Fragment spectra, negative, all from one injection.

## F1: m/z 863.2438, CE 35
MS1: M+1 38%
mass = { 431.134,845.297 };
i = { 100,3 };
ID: Best ion formula, uncertain: C36H47O24-. A better scan would help confirm this. Retention time: 30.6 min.

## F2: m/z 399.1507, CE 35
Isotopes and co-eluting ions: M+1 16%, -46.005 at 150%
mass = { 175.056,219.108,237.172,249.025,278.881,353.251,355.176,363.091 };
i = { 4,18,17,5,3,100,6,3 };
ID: The ion is C15H27O12-. A better scan would help confirm this. Some main peaks are unassigned, so the spectrum may be mixed. Retention time: 30.1 min.

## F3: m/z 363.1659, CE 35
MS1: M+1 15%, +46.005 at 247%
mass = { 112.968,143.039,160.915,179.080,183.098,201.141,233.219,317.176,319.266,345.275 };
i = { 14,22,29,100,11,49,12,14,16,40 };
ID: Best ion formula, uncertain: C16H27O9-. This ion alone may not settle the call. Some main peaks are unassigned, so the spectrum may be mixed. Retention time: 30.2 min.

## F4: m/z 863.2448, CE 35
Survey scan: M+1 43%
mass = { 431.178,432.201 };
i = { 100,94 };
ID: Best ion formula, uncertain: C36H47O24-. A better scan would help confirm this. Retention time: 30.7 min.

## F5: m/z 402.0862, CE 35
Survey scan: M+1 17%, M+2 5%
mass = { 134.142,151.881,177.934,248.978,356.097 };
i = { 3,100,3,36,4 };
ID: Likely inorganic or metal-containing ion. Retention time: 31.7 min.

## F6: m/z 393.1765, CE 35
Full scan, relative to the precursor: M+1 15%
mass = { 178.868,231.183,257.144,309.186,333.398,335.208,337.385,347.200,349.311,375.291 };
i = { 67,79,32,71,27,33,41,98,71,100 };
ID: Best ion formula, uncertain: C17H29O10-. This ion alone may not settle the call. Some main peaks are unassigned, so the spectrum may be mixed. Retention time: 31.6 min.

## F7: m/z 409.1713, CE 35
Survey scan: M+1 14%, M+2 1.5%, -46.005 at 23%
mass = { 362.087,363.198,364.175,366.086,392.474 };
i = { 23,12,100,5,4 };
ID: Best ion formula, uncertain: C17H29O11-. A better scan would help confirm this. Retention time: 30.3 min.

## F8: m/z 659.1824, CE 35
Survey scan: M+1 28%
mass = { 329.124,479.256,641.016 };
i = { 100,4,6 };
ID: The ion is C28H35O18-. A better scan would help confirm this. Retention time: 31.8 min.
Chance of each structure for C28H38O19 [M-H-H2O]-: Sucrose octaacetate, CC(=O)OCC1OC(OC2(COC(C)=O)OC(COC(C)=O)C(OC(C)=O)C2OC(C)=O)C(OC(C)=O)C(OC(C)=O)C1OC(C)=O, p=0.10; none of these, p=0.90

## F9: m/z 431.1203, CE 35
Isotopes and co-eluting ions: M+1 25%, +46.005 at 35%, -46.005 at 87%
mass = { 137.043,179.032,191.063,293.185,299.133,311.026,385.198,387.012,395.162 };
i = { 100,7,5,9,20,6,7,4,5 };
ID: Formula: undetermined. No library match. Retention time: 30.5 min.

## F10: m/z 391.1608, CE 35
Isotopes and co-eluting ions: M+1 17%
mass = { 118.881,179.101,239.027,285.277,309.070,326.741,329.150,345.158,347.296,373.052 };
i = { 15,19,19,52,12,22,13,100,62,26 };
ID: Best ion formula, uncertain: C17H27O10-. Some main peaks are unassigned, so the spectrum may be mixed. Retention time: 31.1 min.

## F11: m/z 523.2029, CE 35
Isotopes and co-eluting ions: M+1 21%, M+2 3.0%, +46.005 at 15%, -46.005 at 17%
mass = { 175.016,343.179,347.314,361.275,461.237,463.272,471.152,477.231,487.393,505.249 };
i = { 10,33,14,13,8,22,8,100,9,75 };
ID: Best ion formula, uncertain: C22H35O14-. A better scan would help confirm this. Some main peaks are unassigned, so the spectrum may be mixed. Retention time: 31.7 min.

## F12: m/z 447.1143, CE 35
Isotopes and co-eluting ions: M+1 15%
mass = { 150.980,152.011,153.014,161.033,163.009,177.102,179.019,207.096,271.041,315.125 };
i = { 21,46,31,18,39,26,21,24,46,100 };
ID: Best ion formula, uncertain: C18H23O13-. A better scan would help confirm this. Some main peaks are unassigned, so the spectrum may be mixed. Retention time: 32.1 min.

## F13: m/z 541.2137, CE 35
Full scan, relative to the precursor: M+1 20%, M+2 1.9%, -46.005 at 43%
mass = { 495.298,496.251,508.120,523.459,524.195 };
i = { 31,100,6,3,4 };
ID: Best ion formula, uncertain: C22H37O15-. A better scan would help confirm this. Some main peaks are unassigned, so the spectrum may be mixed. Retention time: 30.9 min.

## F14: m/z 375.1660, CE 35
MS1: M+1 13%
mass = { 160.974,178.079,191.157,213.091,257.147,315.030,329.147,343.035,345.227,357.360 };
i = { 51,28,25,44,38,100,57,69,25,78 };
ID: Best ion formula, uncertain: C17H27O9-. A better scan would help confirm this. Some main peaks are unassigned, so the spectrum may be mixed. Retention time: 30.9 min.

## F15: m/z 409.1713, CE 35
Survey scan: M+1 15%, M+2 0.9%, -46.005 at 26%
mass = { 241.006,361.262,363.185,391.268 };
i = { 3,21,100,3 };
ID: Best ion formula, uncertain: C17H29O11-. A better scan would help confirm this. Some main peaks are unassigned, so the spectrum may be mixed. Retention time: 30.3 min.

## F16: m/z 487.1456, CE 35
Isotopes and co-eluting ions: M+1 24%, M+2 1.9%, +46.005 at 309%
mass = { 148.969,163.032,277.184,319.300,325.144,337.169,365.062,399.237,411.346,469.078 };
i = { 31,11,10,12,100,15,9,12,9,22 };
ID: Best ion formula, uncertain: C21H27O13-. A better scan would help confirm this. Retention time: 31.6 min.

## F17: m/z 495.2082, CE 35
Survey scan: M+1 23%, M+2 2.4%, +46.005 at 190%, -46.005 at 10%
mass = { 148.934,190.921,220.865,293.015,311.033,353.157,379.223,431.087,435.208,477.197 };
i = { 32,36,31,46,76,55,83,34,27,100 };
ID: Precursor loses H2O to 477.197. Best ion formula, uncertain: C21H35O13-. This ion alone may not settle the call. Some main peaks are unassigned, so the spectrum may be mixed. Retention time: 30.8 min.

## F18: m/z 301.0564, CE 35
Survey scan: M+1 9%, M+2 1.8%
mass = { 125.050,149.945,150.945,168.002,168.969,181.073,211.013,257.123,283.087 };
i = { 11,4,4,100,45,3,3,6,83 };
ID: The ion is C12H13O9-. A better scan would help confirm this. Some main peaks are unassigned, so the spectrum may be mixed. Retention time: 32.2 min.

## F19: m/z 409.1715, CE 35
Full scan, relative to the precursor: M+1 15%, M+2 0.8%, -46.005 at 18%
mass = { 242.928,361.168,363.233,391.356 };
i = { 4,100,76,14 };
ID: Best ion formula, uncertain: C17H29O11-. A better scan would help confirm this. Retention time: 30.9 min.

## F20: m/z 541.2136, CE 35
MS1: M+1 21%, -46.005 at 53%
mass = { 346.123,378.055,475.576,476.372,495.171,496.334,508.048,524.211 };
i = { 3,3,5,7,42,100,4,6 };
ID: Precursor loses C2H6O to 495.171. Best ion formula, uncertain: C22H37O15-. A better scan would help confirm this. Some main peaks are unassigned, so the spectrum may be mixed. Retention time: 30.9 min.

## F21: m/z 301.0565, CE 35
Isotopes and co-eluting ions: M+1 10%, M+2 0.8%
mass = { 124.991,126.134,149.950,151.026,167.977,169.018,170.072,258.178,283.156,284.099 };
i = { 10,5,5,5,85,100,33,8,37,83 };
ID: The ion is C12H13O9-. A better scan would help confirm this. Some main peaks are unassigned, so the spectrum may be mixed. Retention time: 31.9 min.

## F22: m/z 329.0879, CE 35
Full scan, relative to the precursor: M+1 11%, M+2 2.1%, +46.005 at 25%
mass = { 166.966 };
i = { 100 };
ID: Candidate ion formulas, none certain: C8H18N4O8P- (score 0.11, explains 64%). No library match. Retention time: 31.4 min.

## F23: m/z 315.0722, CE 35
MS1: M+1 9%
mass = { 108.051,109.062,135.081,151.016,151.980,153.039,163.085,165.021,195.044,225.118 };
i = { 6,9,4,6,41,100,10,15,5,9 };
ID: Candidate ion formulas, none certain: C15H12FN4OS- (score 0.10, explains 51%). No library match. Retention time: 30.9 min.

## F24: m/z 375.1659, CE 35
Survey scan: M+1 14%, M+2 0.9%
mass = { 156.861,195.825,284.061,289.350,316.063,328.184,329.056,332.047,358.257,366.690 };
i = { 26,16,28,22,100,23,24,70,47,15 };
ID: Best ion formula, uncertain: C17H27O9-. A better scan would help confirm this. Some main peaks are unassigned, so the spectrum may be mixed. Retention time: 31.2 min.

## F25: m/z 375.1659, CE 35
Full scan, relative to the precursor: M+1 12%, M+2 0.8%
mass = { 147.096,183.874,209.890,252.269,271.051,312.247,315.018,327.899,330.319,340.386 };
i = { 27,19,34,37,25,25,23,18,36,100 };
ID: Best ion formula, uncertain: C17H27O9-. A better scan would help confirm this. Some main peaks are unassigned, so the spectrum may be mixed. Retention time: 31.1 min.

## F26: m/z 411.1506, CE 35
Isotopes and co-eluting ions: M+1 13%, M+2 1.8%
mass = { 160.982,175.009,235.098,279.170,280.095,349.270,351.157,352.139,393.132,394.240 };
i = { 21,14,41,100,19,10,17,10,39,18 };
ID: Best ion formula, uncertain: C16H27O12-. A better scan would help confirm this. Some main peaks are unassigned, so the spectrum may be mixed. Retention time: 31.6 min.

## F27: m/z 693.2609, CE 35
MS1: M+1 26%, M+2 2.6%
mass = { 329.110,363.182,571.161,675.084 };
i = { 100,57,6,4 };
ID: Candidate ion formulas, none certain: C24H46N4O17P- (score 0.45, explains 78%). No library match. Retention time: 31.5 min.

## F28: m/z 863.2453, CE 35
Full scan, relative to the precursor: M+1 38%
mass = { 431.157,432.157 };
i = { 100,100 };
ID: Best ion formula, uncertain: C36H47O24-. Retention time: 30.7 min.

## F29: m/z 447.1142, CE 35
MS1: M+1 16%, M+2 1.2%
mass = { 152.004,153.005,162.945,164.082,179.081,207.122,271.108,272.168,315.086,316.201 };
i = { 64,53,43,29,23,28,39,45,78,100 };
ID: Best ion formula, uncertain: C18H23O13-. A better scan would help confirm this. Some main peaks are unassigned, so the spectrum may be mixed. Retention time: 32.1 min.

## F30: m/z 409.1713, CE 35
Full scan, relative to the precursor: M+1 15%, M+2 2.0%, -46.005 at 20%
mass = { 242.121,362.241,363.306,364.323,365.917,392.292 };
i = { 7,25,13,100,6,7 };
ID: Best ion formula, uncertain: C17H29O11-. A better scan would help confirm this. Some main peaks are unassigned, so the spectrum may be mixed. Retention time: 30.4 min.

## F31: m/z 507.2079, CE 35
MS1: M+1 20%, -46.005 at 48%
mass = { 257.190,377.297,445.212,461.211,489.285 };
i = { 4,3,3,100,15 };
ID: Best ion formula, uncertain: C22H35O13-. Some main peaks are unassigned, so the spectrum may be mixed. Retention time: 31.1 min.

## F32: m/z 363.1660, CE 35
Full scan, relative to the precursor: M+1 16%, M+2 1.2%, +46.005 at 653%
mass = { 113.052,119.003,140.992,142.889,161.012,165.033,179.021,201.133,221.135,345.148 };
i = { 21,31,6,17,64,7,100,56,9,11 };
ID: Best ion formula, uncertain: C16H27O9-. This ion alone may not settle the call. Retention time: 30.8 min.

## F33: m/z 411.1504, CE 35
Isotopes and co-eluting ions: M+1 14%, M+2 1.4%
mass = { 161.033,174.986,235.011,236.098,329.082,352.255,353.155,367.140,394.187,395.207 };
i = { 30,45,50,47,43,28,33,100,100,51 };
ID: Best ion formula, uncertain: C16H27O12-. A better scan would help confirm this. Some main peaks are unassigned, so the spectrum may be mixed. Retention time: 32.0 min.

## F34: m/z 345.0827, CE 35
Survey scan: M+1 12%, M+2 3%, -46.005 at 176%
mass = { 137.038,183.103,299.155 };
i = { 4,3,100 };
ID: Best ion formula, uncertain: C14H17O10-. This ion alone may not settle the call. Some main peaks are unassigned, so the spectrum may be mixed. Retention time: 30.1 min.

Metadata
Listed for the study as a whole: Petroselinum crispum, blank sample
Mass spectrometer: LTQ-FT (Thermo Fisher Scientific)
Sample: tissue: shoot; organism: Petroselinum crispum; cultivar: Paramount; treatment: greenhouse grown, 15N labeled
Study: LC-MS analysis of parsley
